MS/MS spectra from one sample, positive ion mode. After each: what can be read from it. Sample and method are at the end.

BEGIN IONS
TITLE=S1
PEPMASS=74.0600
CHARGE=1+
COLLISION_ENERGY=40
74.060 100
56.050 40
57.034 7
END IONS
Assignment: Tentative composition C3H8NO+. Elutes at 958 s.
Chance of each structure for C3H7NO [M+H]+: N-Methylacetamide, CNC(C)=O 0.12 | 3-methylaziridin-2-ol, CC1NC1O 0.05 | Aminoacetone, CC(=O)CN 0.04 | Acetone oxime, CC(C)=NO 0.04 | not listed 0.75
Assigned peaks: 74.060 precursor | 57.034 C3H5O+ (NH3 lost) | 56.050 C3H6N+ (H2O lost)

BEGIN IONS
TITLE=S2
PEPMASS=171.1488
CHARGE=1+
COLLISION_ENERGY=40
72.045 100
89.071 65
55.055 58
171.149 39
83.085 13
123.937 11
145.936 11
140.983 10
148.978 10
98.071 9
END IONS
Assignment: C9H19N2O+; most likely C9H18N2O as [M+H]+. No structure assigned. Elutes at 958 s.
Chance of each structure for C9H18N2O [M+H]+: 3-Cyclohexyl-1,1-dimethylurea, CN(C)C(=O)NC1CCCCC1 0.27 | not listed 0.73
Assigned peaks: 171.149 precursor | 89.071 C3H9N2O+ (C6H10 lost) | 83.085 C6H11+ (C3H8N2O lost) | 72.045 C3H6NO+ (C6H13N lost) | 55.055 C4H7+ (C5H12N2O lost)

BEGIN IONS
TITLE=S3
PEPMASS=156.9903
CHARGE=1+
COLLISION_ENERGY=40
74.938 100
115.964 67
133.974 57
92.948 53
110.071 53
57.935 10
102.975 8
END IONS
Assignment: Likely inorganic or metal-containing ion. Elutes at 961 s.

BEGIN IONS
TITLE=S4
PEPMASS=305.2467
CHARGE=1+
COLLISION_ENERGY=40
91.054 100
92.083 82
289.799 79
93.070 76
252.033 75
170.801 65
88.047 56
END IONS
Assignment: Tentative composition C20H33O2+. Much of the strong signal is not assigned to this ion. Elutes at 961 s.

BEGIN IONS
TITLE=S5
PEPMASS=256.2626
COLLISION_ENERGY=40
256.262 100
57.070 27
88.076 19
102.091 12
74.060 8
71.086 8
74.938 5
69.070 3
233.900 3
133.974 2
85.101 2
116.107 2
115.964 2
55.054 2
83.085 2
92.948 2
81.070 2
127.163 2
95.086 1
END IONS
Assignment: [M+H]+ of C16H33NO; probably Palmitamide, CCCCCCCCCCCCCCCC(N)=O or a near isomer. Elutes at 960 s.
Chance of each structure for C16H33NO [M+H]+: Palmitamide, CCCCCCCCCCCCCCCC(N)=O 0.71 | not listed 0.29
Assigned peaks: 256.262 precursor | 116.107 C6H14NO+ (C10H20 lost) | 102.091 C5H12NO+ (C11H22 lost) | 95.086 C7H11+ (C9H23NO lost) | 88.076 C4H10NO+ (C12H24 lost) | 85.101 C6H13+ (C10H21NO lost) | 83.085 C6H11+ (C10H23NO lost) | 81.070 C6H9+ (C10H25NO lost) | 74.060 C3H8NO+ (C13H26 lost) | 71.086 C5H11+ (C11H23NO lost) | 69.070 C5H9+ (C11H25NO lost) | 57.070 C4H9+ (C12H25NO lost) | 55.054 C4H7+

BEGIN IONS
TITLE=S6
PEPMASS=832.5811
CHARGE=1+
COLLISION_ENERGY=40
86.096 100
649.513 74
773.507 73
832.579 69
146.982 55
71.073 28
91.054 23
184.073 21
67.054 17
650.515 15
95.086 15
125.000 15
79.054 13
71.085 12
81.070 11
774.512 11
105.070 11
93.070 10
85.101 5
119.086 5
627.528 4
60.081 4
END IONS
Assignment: C46H84NNaO8P+; most likely C46H84NO8P as [M+Na]+. No structure assigned. Elutes at 959 s.
Assigned peaks: 832.579 precursor | 773.507 C43H75NaO8P+ (C3H9N lost) | 146.982 C2H5NaO4P+ | 119.086 C9H11+ | 105.070 C8H9+ | 95.086 C7H11+ | 93.070 C7H9+ | 91.054 C7H7+ | 86.096 C5H12N+ | 85.101 C6H13+ | 81.070 C6H9+ | 79.054 C6H7+ | 71.085 C5H11+ | 67.054 C5H7+

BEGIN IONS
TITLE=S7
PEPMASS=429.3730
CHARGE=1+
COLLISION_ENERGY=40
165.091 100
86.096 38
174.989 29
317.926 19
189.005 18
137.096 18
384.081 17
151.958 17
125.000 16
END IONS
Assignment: No confident match or formula. Elutes at 960 s.

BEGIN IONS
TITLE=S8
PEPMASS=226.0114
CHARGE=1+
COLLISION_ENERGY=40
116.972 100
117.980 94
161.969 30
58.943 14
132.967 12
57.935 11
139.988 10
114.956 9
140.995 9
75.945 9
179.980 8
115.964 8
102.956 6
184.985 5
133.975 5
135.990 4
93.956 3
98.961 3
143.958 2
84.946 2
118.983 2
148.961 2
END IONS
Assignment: Likely inorganic or metal-containing ion. Elutes at 960 s.

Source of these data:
Sample origin: Canis lupus familiaris
Instrument: Thermo Q Exactive Orbitrap
Material: serum
Run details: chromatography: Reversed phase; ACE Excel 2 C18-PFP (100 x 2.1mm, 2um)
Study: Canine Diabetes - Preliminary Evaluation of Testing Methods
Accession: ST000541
